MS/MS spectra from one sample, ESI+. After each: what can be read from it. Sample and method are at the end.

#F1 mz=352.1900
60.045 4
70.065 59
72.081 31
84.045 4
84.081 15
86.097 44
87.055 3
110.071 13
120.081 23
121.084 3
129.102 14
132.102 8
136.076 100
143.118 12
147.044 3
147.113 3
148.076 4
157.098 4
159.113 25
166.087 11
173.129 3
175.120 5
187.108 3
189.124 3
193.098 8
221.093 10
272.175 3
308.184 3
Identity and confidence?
Best ion formula, uncertain: C14H30N3O5S+. This ion alone may not settle the call. Estimated probability 0.83. tR 2.4 min.
Peak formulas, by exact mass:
  60.045: C2H6NO+
  70.065: C4H8N+
  72.081: C4H10N+
  84.081: C5H10N+
  86.097: C5H12N+
  110.071: C5H8N3+
  120.081: C8H10N+
  129.102: C6H13N2O+
  132.102: C6H14NO2+
  136.076: C8H10NO+
  143.118: C7H15N2O+
  157.098: C7H13N2O2+
  159.113: C7H15N2O2+
  166.087: C9H12NO2+
  193.098: C10H13N2O2+

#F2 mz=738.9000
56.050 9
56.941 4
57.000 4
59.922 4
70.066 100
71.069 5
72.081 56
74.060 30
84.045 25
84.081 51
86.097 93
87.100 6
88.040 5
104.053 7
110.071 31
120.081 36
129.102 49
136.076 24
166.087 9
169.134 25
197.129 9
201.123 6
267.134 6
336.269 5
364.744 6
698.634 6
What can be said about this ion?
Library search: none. Formula: undetermined. Fragments with one fitting formula: 169.134 C9H17N2O+, 166.087 C9H12NO2+, 136.076 C8H10NO+, 129.102 C6H13N2O+, 120.081 C8H10N+, 110.071 C5H8N3+, 88.040 C3H6NO2+, 86.097 C5H12N+, 84.081 C5H10N+, 84.045 C4H6NO+, 74.060 C3H8NO+, 72.081 C4H10N+, 70.066 C4H8N+, 56.050 C3H6N+. Often a marker: 136.076 (tyrosine immonium), 120.081 (phenylalanine immonium), 110.071 (histidine immonium); isomers are possible. tR 3.7 min.

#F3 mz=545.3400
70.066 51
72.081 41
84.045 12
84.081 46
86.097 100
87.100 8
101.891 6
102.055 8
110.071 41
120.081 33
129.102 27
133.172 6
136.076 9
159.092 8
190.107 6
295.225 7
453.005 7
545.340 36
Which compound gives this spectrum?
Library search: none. Formula: undetermined. Fragments with one fitting formula: 159.092 C10H11N2+, 136.076 C8H10NO+, 129.102 C6H13N2O+, 120.081 C8H10N+, 110.071 C5H8N3+, 102.055 C4H8NO2+, 86.097 C5H12N+, 84.081 C5H10N+, 84.045 C4H6NO+, 72.081 C4H10N+, 70.066 C4H8N+. Often a marker: 120.081 (phenylalanine immonium), 110.071 (histidine immonium), 86.097 (leucine or isoleucine immonium); isomers are possible. tR 3.8 min.

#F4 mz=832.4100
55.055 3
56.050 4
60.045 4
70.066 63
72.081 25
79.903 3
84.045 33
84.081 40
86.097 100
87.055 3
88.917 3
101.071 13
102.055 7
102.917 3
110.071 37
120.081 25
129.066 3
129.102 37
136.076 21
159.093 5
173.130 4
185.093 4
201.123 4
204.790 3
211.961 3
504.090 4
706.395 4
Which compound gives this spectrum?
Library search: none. Formula: undetermined. Fragments with one fitting formula: 136.076 C8H10NO+, 129.102 C6H13N2O+, 120.081 C8H10N+, 110.071 C5H8N3+, 102.055 C4H8NO2+, 101.071 C4H9N2O+, 86.097 C5H12N+, 84.081 C5H10N+, 84.045 C4H6NO+, 72.081 C4H10N+, 70.066 C4H8N+. Often a marker: 136.076 (tyrosine immonium), 120.081 (phenylalanine immonium), 110.071 (histidine immonium); isomers are possible. tR 3.8 min.

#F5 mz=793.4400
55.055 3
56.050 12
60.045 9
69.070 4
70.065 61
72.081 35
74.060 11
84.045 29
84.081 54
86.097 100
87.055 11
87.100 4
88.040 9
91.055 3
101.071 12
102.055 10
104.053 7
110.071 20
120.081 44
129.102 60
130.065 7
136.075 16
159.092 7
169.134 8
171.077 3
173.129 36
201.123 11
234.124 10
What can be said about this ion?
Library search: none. Formula: undetermined. Fragments with one fitting formula: 173.129 C8H17N2O2+, 169.134 C9H17N2O+, 159.092 C10H11N2+, 130.065 C9H8N+, 129.102 C6H13N2O+, 120.081 C8H10N+, 110.071 C5H8N3+, 102.055 C4H8NO2+, 101.071 C4H9N2O+, 88.040 C3H6NO2+, 87.055 C3H7N2O+, 86.097 C5H12N+, 84.081 C5H10N+, 84.045 C4H6NO+, 74.060 C3H8NO+, 72.081 C4H10N+, 70.065 C4H8N+, 60.045 C2H6NO+, 56.050 C3H6N+. Often a marker: 120.081 (phenylalanine immonium), 110.071 (histidine immonium), 86.097 (leucine or isoleucine immonium); isomers are possible. tR 4.1 min.

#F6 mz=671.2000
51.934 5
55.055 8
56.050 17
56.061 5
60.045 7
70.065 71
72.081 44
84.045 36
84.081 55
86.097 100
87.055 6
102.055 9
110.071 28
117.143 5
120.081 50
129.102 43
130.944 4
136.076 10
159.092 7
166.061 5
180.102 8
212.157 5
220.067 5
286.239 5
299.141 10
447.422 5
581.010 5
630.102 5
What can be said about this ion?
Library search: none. Formula: undetermined. Fragments with one fitting formula: 159.092 C10H11N2+, 136.076 C8H10NO+, 129.102 C6H13N2O+, 120.081 C8H10N+, 110.071 C5H8N3+, 102.055 C4H8NO2+, 87.055 C3H7N2O+, 86.097 C5H12N+, 84.081 C5H10N+, 84.045 C4H6NO+, 72.081 C4H10N+, 70.065 C4H8N+, 60.045 C2H6NO+, 56.050 C3H6N+, 55.055 C4H7+. Often a marker: 120.081 (phenylalanine immonium), 110.071 (histidine immonium), 86.097 (leucine or isoleucine immonium); isomers are possible. tR 4.2 min.

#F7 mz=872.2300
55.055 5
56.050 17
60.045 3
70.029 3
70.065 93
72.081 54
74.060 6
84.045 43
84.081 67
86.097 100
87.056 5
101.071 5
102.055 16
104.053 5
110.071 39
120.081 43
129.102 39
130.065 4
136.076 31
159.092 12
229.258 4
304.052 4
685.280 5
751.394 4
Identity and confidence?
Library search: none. Formula: undetermined. Fragments with one fitting formula: 159.092 C10H11N2+, 136.076 C8H10NO+, 129.102 C6H13N2O+, 120.081 C8H10N+, 110.071 C5H8N3+, 102.055 C4H8NO2+, 101.071 C4H9N2O+, 86.097 C5H12N+, 84.081 C5H10N+, 84.045 C4H6NO+, 74.060 C3H8NO+, 72.081 C4H10N+, 70.065 C4H8N+, 56.050 C3H6N+, 55.055 C4H7+. Often a marker: 136.076 (tyrosine immonium), 120.081 (phenylalanine immonium), 110.071 (histidine immonium); isomers are possible. tR 4.2 min.

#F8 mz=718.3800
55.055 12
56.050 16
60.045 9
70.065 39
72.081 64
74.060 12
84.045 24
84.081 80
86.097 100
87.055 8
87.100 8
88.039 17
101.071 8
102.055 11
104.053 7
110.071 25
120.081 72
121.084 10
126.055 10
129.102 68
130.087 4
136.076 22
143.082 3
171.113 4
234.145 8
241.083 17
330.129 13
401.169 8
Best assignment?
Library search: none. Formula: undetermined. Fragments with one fitting formula: 136.076 C8H10NO+, 129.102 C6H13N2O+, 126.055 C6H8NO2+, 120.081 C8H10N+, 110.071 C5H8N3+, 102.055 C4H8NO2+, 101.071 C4H9N2O+, 88.039 C3H6NO2+, 87.055 C3H7N2O+, 86.097 C5H12N+, 84.081 C5H10N+, 84.045 C4H6NO+, 74.060 C3H8NO+, 72.081 C4H10N+, 70.065 C4H8N+, 60.045 C2H6NO+, 56.050 C3H6N+, 55.055 C4H7+. Often a marker: 136.076 (tyrosine immonium), 120.081 (phenylalanine immonium), 110.071 (histidine immonium); isomers are possible. tR 4.4 min.

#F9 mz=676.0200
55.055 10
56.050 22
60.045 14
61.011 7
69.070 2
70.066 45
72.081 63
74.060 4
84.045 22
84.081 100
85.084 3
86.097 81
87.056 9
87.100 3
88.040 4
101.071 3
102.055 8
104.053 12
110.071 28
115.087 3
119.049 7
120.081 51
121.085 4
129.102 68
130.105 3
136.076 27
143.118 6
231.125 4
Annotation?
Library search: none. Formula: undetermined. Fragments with one fitting formula: 136.076 C8H10NO+, 129.102 C6H13N2O+, 120.081 C8H10N+, 110.071 C5H8N3+, 102.055 C4H8NO2+, 87.056 C3H7N2O+, 86.097 C5H12N+, 84.081 C5H10N+, 84.045 C4H6NO+, 72.081 C4H10N+, 70.066 C4H8N+, 60.045 C2H6NO+, 56.050 C3H6N+, 55.055 C4H7+. Often a marker: 136.076 (tyrosine immonium), 120.081 (phenylalanine immonium), 110.071 (histidine immonium); isomers are possible. tR 4.4 min.

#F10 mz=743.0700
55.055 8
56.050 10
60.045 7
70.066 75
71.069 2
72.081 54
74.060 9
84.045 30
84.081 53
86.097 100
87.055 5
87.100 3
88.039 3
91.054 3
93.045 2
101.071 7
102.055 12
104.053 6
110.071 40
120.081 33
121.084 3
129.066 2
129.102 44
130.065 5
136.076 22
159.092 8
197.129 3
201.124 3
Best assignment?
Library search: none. Formula: undetermined. Fragments with one fitting formula: 159.092 C10H11N2+, 136.076 C8H10NO+, 129.102 C6H13N2O+, 120.081 C8H10N+, 110.071 C5H8N3+, 102.055 C4H8NO2+, 101.071 C4H9N2O+, 87.055 C3H7N2O+, 86.097 C5H12N+, 84.081 C5H10N+, 84.045 C4H6NO+, 74.060 C3H8NO+, 72.081 C4H10N+, 70.066 C4H8N+, 60.045 C2H6NO+, 56.050 C3H6N+, 55.055 C4H7+. Often a marker: 136.076 (tyrosine immonium), 120.081 (phenylalanine immonium), 110.071 (histidine immonium); isomers are possible. tR 4.5 min.

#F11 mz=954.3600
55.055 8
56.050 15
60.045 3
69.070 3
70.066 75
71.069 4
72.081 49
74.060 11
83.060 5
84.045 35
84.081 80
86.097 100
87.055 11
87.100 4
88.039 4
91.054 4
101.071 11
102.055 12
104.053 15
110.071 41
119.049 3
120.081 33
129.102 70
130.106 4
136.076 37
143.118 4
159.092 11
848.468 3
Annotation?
Best ion formula, uncertain: C45H56N5O18+. This ion alone may not settle the call. Estimated probability 0.83. tR 4.6 min.
Peak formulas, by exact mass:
  55.055: C4H7+
  56.050: C3H6N+
  70.066: C4H8N+
  72.081: C4H10N+
  74.060: C3H8NO+
  83.060: C4H7N2+
  84.045: C4H6NO+
  84.081: C5H10N+
  86.097: C5H12N+
  87.055: C3H7N2O+
  88.039: C3H6NO2+
  91.054: C7H7+
  101.071: C4H9N2O+
  102.055: C4H8NO2+
  110.071: C5H8N3+
  120.081: C8H10N+
  129.102: C6H13N2O+
  136.076: C8H10NO+
  159.092: C10H11N2+

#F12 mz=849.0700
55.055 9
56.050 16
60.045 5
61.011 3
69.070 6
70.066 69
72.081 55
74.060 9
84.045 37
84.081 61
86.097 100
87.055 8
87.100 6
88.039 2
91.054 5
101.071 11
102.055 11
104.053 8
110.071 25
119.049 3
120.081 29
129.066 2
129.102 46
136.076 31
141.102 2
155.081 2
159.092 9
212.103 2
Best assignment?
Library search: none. Formula: undetermined. Fragments with one fitting formula: 159.092 C10H11N2+, 136.076 C8H10NO+, 129.102 C6H13N2O+, 120.081 C8H10N+, 110.071 C5H8N3+, 102.055 C4H8NO2+, 101.071 C4H9N2O+, 87.055 C3H7N2O+, 86.097 C5H12N+, 84.081 C5H10N+, 84.045 C4H6NO+, 74.060 C3H8NO+, 72.081 C4H10N+, 70.066 C4H8N+, 69.070 C5H9+, 60.045 C2H6NO+, 56.050 C3H6N+, 55.055 C4H7+. Often a marker: 136.076 (tyrosine immonium), 120.081 (phenylalanine immonium), 110.071 (histidine immonium); isomers are possible. tR 4.6 min.

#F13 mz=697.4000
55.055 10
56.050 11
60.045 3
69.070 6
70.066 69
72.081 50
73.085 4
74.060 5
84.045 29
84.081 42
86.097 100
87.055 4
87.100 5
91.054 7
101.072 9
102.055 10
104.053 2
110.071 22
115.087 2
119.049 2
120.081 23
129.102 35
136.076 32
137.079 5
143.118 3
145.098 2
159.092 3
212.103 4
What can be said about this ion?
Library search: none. Formula: undetermined. Fragments with one fitting formula: 136.076 C8H10NO+, 129.102 C6H13N2O+, 120.081 C8H10N+, 110.071 C5H8N3+, 102.055 C4H8NO2+, 101.072 C4H9N2O+, 91.054 C7H7+, 86.097 C5H12N+, 84.081 C5H10N+, 84.045 C4H6NO+, 74.060 C3H8NO+, 72.081 C4H10N+, 70.066 C4H8N+, 69.070 C5H9+, 56.050 C3H6N+, 55.055 C4H7+. Often a marker: 136.076 (tyrosine immonium), 120.081 (phenylalanine immonium), 110.071 (histidine immonium); isomers are possible. tR 4.6 min.

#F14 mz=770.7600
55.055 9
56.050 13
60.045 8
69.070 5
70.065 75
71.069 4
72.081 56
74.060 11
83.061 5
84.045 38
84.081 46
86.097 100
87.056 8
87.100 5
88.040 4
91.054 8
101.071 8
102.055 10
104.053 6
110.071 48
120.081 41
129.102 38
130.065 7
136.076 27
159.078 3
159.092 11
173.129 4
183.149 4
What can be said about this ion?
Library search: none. Formula: undetermined. Fragments with one fitting formula: 159.092 C10H11N2+, 136.076 C8H10NO+, 130.065 C9H8N+, 129.102 C6H13N2O+, 120.081 C8H10N+, 110.071 C5H8N3+, 102.055 C4H8NO2+, 101.071 C4H9N2O+, 91.054 C7H7+, 87.056 C3H7N2O+, 86.097 C5H12N+, 84.081 C5H10N+, 84.045 C4H6NO+, 83.061 C4H7N2+, 74.060 C3H8NO+, 72.081 C4H10N+, 70.065 C4H8N+, 69.070 C5H9+, 60.045 C2H6NO+, 56.050 C3H6N+, 55.055 C4H7+. Often a marker: 136.076 (tyrosine immonium), 120.081 (phenylalanine immonium), 110.071 (histidine immonium); isomers are possible. tR 4.7 min.

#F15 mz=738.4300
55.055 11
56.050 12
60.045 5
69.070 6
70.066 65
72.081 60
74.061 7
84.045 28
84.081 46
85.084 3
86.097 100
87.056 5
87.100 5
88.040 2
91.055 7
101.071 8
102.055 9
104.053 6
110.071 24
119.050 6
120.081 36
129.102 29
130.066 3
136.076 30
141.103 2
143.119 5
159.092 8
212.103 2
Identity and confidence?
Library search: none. Formula: undetermined. Fragments with one fitting formula: 159.092 C10H11N2+, 136.076 C8H10NO+, 129.102 C6H13N2O+, 120.081 C8H10N+, 110.071 C5H8N3+, 102.055 C4H8NO2+, 101.071 C4H9N2O+, 91.055 C7H7+, 87.056 C3H7N2O+, 86.097 C5H12N+, 84.081 C5H10N+, 84.045 C4H6NO+, 74.061 C3H8NO+, 72.081 C4H10N+, 70.066 C4H8N+, 69.070 C5H9+, 60.045 C2H6NO+, 56.050 C3H6N+, 55.055 C4H7+. Often a marker: 136.076 (tyrosine immonium), 120.081 (phenylalanine immonium), 110.071 (histidine immonium); isomers are possible. tR 4.7 min.

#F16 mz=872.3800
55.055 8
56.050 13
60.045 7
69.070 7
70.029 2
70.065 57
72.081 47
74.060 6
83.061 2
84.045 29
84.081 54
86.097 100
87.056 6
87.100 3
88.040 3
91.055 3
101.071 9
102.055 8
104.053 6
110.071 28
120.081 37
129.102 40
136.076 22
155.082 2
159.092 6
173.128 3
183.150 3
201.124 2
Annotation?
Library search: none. Formula: undetermined. Fragments with one fitting formula: 159.092 C10H11N2+, 136.076 C8H10NO+, 129.102 C6H13N2O+, 120.081 C8H10N+, 110.071 C5H8N3+, 102.055 C4H8NO2+, 101.071 C4H9N2O+, 87.056 C3H7N2O+, 86.097 C5H12N+, 84.081 C5H10N+, 84.045 C4H6NO+, 74.060 C3H8NO+, 72.081 C4H10N+, 70.065 C4H8N+, 69.070 C5H9+, 60.045 C2H6NO+, 56.050 C3H6N+, 55.055 C4H7+. Often a marker: 136.076 (tyrosine immonium), 120.081 (phenylalanine immonium), 110.071 (histidine immonium); isomers are possible. tR 4.7 min.

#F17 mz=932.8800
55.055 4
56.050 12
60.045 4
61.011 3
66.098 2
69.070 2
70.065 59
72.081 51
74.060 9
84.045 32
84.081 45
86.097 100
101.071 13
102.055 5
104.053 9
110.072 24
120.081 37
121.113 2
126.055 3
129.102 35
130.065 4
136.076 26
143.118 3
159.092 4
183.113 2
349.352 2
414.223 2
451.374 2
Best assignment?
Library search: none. Formula: undetermined. Fragments with one fitting formula: 136.076 C8H10NO+, 129.102 C6H13N2O+, 120.081 C8H10N+, 110.072 C5H8N3+, 102.055 C4H8NO2+, 101.071 C4H9N2O+, 86.097 C5H12N+, 84.081 C5H10N+, 84.045 C4H6NO+, 74.060 C3H8NO+, 72.081 C4H10N+, 70.065 C4H8N+, 56.050 C3H6N+. Often a marker: 136.076 (tyrosine immonium), 120.081 (phenylalanine immonium), 110.072 (histidine immonium); isomers are possible. tR 5.1 min.

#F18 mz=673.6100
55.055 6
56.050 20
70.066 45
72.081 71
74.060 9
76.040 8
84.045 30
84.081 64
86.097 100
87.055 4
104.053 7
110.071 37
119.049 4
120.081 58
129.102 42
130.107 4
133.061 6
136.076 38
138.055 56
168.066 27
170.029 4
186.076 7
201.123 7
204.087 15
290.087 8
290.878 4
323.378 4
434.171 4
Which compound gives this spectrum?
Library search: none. Candidate ion formulas, none certain: C39H81N2O6+ 0.56. If C39H81N2O6+: fragment formulas: 204.087 C8H14NO5+, 201.123 C9H17N2O3+, 186.076 C8H12NO4+, 168.066 C8H10NO3+, 138.055 C7H8NO2+, 136.076 C8H10NO+, 133.061 C4H9N2O3+, 129.102 C6H13N2O+, 120.081 C8H10N+, 119.049 C8H7O+, 87.055 C3H7N2O+, 86.097 C5H12N+, 84.081 C5H10N+, 84.045 C4H6NO+, 76.040 C2H6NO2+, 74.060 C3H8NO+, 72.081 C4H10N+, 70.066 C4H8N+, 56.050 C3H6N+, 55.055 C4H7+. tR 5.1 min.

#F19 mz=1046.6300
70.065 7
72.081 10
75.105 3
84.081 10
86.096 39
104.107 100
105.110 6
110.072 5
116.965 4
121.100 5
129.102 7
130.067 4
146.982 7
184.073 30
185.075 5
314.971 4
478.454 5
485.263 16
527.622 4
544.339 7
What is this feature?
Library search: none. Formula: undetermined. Fragments with one fitting formula: 129.102 C6H13N2O+, 104.107 C5H14NO+, 86.096 C5H12N+, 84.081 C5H10N+, 72.081 C4H10N+, 70.065 C4H8N+. Often a marker: 104.107 (choline); isomers are possible. tR 6.3 min.

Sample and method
Source: Mus musculus
Mass spectrometer: Q Exactive
This injection: method: reverse phase C18, positive ESI, Q Exactive; material: colon; extract: methanol-water (1:1)
Title: ABX 3D Mouse Plates 1-16
